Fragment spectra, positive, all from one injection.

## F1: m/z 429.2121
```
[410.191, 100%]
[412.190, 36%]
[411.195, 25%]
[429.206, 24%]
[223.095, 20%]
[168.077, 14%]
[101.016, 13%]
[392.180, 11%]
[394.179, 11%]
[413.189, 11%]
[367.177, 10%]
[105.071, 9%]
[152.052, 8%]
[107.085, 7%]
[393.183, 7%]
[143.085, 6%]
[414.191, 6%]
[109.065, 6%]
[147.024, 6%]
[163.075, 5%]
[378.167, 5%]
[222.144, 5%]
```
Fragments with one fitting formula: 109.065 C7H9O+, 105.071 C8H9+. RT 177 s.

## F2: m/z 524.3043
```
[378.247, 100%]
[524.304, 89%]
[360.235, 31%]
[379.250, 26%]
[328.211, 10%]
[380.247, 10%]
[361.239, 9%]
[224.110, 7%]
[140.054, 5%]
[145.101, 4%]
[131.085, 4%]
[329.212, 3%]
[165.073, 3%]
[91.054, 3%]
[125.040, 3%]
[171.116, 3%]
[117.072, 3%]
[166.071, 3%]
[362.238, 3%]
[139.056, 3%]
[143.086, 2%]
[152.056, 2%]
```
Tentative composition C28H46NO6S+. RT 186 s.
Annotated peaks: 131.085 C10H11+ | 140.054 C3H10NO5+ | 145.101 C11H13+ | 224.110 C12H18NOS+ | 378.247 C22H36NO2S+ | 380.247 C18H38NO5S+ | 524.304 C28H46NO6S+ (precursor)

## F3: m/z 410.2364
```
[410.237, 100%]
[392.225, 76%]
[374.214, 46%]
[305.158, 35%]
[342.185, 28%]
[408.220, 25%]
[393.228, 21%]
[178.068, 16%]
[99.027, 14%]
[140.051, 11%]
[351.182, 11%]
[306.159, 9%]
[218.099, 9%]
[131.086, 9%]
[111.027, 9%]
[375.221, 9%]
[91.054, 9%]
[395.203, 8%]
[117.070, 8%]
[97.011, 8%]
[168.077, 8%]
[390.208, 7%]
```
C22H36NO4S+; most likely C22H35NO4S as [M+H]+. No structure assigned. RT 170 s.
Annotated peaks: 91.054 C7H7+ | 97.011 C5H5S+ | 99.027 C5H7S+ | 111.027 C6H7S+ | 117.070 C9H9+ | 131.086 C10H11+ | 168.077 C9H12O3+• | 178.068 C10H12NS+ | 218.099 C13H16NS+ | 305.158 C18H25O2S+ | 342.185 C18H30O4S+• | 374.214 C22H32NO2S+ | 375.221 C22H33NO2S+• | 392.225 C22H34NO3S+ | 410.237 C22H36NO4S+ (precursor)

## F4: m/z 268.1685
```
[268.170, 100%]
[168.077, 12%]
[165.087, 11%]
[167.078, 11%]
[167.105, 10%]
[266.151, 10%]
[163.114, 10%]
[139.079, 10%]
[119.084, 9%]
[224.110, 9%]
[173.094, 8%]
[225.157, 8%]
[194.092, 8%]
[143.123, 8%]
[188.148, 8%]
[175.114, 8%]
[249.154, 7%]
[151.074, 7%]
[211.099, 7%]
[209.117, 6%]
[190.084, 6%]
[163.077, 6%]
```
Tentative composition C18H22NO+. This scan alone may not settle the call. RT 168 s.

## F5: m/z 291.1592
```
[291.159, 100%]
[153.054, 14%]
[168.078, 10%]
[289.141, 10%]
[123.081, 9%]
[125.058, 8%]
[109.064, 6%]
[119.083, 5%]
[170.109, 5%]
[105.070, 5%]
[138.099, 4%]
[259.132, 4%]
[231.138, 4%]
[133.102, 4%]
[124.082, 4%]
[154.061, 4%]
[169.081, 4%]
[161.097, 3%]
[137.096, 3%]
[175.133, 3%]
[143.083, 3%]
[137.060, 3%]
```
C17H23O4+; most likely C17H22O4 as [M+H]+. No structure assigned. RT 190 s.
Annotated peaks: 105.070 C8H9+ | 109.064 C7H9O+ | 123.081 C8H11O+ | 133.102 C10H13+ | 137.060 C8H9O2+ | 137.096 C9H13O+ | 153.054 C8H9O3+ | 154.061 C8H10O3+• | 161.097 C11H13O+ | 168.078 C9H12O3+• | 170.109 C13H14+• | 175.133 C9H19O3+ | 231.138 C15H19O2+ | 259.132 C16H19O3+ | 291.159 C17H23O4+ (precursor)
Structure candidates for C17H22O4 [M+H]+, most likely first: COc1oc(C2CC3(CO2)C2CCCC23)c(C)c(=O)c1C (in silico) (0.07) | COc1oc(CCC(C)=CC=CC(C)=O)c(C)c(=O)c1C (in silico) (0.03) | other (0.90)

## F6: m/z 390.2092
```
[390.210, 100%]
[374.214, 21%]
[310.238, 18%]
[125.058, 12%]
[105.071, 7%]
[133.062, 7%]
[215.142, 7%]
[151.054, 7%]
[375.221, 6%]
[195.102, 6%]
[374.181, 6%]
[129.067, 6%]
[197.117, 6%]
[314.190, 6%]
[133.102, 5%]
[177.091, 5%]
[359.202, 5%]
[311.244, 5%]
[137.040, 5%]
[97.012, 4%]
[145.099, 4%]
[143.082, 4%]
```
Fragments with one fitting formula: 133.102 C10H13+. RT 191 s.

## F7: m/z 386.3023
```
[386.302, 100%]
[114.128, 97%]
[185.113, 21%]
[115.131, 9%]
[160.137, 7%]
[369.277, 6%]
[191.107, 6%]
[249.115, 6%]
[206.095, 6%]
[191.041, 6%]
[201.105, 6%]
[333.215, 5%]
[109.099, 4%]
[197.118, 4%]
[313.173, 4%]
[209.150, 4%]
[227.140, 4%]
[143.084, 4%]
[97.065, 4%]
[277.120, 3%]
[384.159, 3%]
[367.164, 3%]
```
Candidate ion formulas, none certain: C20H40N3O4+ (score 0.86, explains 42%). If right, neutral C20H39N3O4, [M+H]+. Assuming C20H40N3O4+: main product ions: 197.118 C11H17O3+, 191.107 C12H15O2+, 114.128 C7H16N+. RT 169 s.

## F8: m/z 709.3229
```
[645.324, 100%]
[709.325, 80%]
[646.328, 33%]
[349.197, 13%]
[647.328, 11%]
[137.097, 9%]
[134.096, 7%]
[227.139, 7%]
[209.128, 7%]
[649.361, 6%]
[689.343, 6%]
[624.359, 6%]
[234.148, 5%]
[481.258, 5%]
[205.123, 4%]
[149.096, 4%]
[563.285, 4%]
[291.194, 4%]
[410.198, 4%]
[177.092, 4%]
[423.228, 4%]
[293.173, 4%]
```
Tentative composition C35H50N4NaO8S+. Another ion of the same compound would help confirm this. RT 191 s.
Annotated peaks: 134.096 C9H12N+ | 137.097 C9H13O+ | 149.096 C10H13O+ | 205.123 C13H17O2+ | 209.128 C11H17N2O2+ | 234.148 C14H20NO2+ | 649.361 C34H50N4NaO7+ | 709.325 C35H50N4NaO8S+ (precursor)

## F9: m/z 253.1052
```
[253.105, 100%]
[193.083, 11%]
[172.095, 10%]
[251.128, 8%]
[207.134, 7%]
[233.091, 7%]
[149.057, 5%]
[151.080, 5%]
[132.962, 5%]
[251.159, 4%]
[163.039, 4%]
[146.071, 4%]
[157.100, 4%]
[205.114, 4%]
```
Tentative composition C11H18NaO5+. This scan alone may not settle the call. RT 164 s.

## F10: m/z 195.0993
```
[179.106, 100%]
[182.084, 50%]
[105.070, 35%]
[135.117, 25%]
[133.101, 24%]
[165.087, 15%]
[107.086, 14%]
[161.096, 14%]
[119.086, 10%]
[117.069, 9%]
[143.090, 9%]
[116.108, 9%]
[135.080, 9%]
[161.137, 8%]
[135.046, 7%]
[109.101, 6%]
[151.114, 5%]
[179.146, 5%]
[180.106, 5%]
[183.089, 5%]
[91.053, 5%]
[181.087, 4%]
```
Tentative composition C9H16NaO3+. Another ion of the same compound would help confirm this. Much of the strong signal is not assigned to this ion. RT 163 s.

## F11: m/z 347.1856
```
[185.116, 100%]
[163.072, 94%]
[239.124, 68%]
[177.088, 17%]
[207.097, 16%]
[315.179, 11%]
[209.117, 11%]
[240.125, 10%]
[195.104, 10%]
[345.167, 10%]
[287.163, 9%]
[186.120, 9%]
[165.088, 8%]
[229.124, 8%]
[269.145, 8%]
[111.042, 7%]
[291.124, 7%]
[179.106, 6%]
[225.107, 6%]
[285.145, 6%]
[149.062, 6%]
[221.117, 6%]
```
The ion is C20H27O5+. This scan alone may not settle the call. Much of the strong signal is not assigned to this ion. RT 172 s.

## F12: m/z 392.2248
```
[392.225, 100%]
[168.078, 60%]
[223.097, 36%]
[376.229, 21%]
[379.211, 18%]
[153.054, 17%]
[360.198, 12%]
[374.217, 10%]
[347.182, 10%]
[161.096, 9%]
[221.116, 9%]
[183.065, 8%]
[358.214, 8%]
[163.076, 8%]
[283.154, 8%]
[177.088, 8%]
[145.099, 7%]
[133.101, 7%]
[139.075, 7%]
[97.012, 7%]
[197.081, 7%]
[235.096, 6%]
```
Losses from the precursor: CH4O to 360.198. Fragments with one fitting formula: 133.101 C10H13+. RT 180 s.

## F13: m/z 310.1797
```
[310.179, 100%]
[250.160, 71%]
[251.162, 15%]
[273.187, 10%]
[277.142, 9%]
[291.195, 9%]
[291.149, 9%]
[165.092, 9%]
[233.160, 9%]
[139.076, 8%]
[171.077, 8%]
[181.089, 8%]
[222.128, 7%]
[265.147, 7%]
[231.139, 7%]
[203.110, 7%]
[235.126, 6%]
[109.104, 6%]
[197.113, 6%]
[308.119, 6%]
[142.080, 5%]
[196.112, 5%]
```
Tentative composition C20H24NO2+. RT 175 s.
Annotated peaks: 139.076 C8H11O2+ | 165.092 C10H13O2+ | 181.089 C13H11N+• | 196.112 C14H14N+ | 222.128 C16H16N+ | 231.139 C15H19O2+ | 250.160 C18H20N+ | 265.147 C18H19NO+• | 310.179 C20H24NO2+ (precursor)

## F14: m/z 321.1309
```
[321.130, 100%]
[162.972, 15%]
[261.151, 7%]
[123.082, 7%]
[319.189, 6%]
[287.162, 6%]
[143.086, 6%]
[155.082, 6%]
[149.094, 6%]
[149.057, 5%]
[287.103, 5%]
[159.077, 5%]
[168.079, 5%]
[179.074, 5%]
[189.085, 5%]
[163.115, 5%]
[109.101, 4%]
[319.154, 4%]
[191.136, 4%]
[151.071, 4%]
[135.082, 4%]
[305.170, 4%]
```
Tentative composition C15H22NaO6+. This scan alone may not settle the call. RT 175 s.

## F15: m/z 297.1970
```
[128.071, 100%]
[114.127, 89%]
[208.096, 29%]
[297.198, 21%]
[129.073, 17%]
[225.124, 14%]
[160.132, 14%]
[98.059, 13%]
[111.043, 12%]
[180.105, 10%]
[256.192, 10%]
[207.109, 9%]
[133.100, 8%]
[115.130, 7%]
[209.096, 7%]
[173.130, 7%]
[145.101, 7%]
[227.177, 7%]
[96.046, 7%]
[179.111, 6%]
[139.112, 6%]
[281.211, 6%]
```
Fragments with one fitting formula: 145.101 C11H13+, 139.112 C9H15O+, 114.127 C7H16N+. RT 186 s.

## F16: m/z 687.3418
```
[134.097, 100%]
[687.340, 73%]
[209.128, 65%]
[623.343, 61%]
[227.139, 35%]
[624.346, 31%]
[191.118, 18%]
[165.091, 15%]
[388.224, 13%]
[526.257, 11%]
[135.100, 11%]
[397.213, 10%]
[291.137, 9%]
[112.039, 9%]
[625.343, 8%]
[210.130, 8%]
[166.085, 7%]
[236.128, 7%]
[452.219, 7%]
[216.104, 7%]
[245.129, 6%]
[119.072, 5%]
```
Tentative composition C35H51N4O8S+. RT 190 s.
Annotated peaks: 112.039 C5H6NO2+ | 134.097 C9H12N+ | 165.091 C10H13O2+ | 166.085 C9H12NO2+ | 191.118 C11H15N2O+ | 209.128 C11H17N2O2+ | 227.139 C11H19N2O3+ | 236.128 C13H18NO3+ | 245.129 C14H17N2O2+ | 625.343 C34H49N4O5S+ | 687.340 C35H51N4O8S+ (precursor)

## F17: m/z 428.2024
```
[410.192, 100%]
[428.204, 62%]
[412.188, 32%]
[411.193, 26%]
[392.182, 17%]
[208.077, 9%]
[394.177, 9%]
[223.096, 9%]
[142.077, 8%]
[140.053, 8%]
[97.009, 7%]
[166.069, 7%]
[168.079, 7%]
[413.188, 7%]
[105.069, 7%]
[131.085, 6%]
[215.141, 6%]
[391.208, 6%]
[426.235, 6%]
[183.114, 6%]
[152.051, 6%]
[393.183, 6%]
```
Losses from the precursor: H2O to 410.192, 2 H2O to 392.182. Fragments with one fitting formula: 131.085 C10H11+, 105.069 C8H9+. RT 178 s.

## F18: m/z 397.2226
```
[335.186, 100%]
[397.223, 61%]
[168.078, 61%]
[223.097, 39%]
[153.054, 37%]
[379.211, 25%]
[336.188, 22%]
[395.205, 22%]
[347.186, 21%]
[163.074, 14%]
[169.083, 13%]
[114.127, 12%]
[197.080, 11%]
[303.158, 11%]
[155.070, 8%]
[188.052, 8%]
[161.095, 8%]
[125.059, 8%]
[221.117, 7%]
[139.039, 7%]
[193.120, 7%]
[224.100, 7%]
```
Tentative composition C21H33O7+. RT 186 s.
Annotated peaks: 125.059 C7H9O2+ | 139.039 C7H7O3+ | 153.054 C8H9O3+ | 155.070 C8H11O3+ | 161.095 C11H13O+ | 168.078 C9H12O3+• | 197.080 C10H13O4+ | 221.117 C13H17O3+ | 223.097 C12H15O4+ | 303.158 C18H23O4+ | 335.186 C19H27O5+ | 347.186 C20H27O5+ | 379.211 C21H31O6+ | 397.223 C21H33O7+ (precursor)

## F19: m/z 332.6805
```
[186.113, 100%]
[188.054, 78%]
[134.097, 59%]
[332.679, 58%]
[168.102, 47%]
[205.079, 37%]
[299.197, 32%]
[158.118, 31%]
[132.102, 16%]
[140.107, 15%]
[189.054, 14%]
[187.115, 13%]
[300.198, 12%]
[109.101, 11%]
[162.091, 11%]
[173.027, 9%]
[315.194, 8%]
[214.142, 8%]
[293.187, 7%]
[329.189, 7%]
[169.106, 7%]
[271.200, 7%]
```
Fragments with one fitting formula: 132.102 C6H14NO2+, 109.101 C8H13+. RT 188 s.

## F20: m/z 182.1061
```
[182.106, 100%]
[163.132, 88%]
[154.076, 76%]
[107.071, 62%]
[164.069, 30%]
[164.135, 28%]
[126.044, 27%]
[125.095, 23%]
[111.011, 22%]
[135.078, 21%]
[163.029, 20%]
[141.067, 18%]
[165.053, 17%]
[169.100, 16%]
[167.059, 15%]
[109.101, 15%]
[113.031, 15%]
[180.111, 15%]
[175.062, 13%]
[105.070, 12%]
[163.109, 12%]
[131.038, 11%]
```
Losses from the precursor: C4H8 to 126.044. Fragments with one fitting formula: 109.101 C8H13+, 105.070 C8H9+. RT 166 s.

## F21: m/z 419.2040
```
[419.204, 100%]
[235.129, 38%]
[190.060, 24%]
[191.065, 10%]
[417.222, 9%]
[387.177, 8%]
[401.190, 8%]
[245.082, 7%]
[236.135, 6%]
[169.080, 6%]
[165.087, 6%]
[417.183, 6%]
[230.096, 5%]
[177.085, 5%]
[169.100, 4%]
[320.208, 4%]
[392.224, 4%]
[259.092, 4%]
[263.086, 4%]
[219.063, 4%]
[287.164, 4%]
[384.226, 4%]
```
Tentative composition C21H32NaO7+. Another ion of the same compound would help confirm this. RT 180 s.

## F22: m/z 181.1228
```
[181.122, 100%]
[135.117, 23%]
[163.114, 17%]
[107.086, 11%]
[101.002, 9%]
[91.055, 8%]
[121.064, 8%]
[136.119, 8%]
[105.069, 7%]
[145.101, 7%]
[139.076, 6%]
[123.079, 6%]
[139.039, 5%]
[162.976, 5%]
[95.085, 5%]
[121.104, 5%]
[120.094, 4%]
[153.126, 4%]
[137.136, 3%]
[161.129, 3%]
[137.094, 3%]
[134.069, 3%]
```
The ion is C11H17O2+. This scan alone may not settle the call. RT 193 s.

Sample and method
Organism or sample type: Cyanobacteria
MS platform: maXis
Title: Cyanobacteria Plate 32 33 34
Keywords: cyanobacterial extracts
Accession: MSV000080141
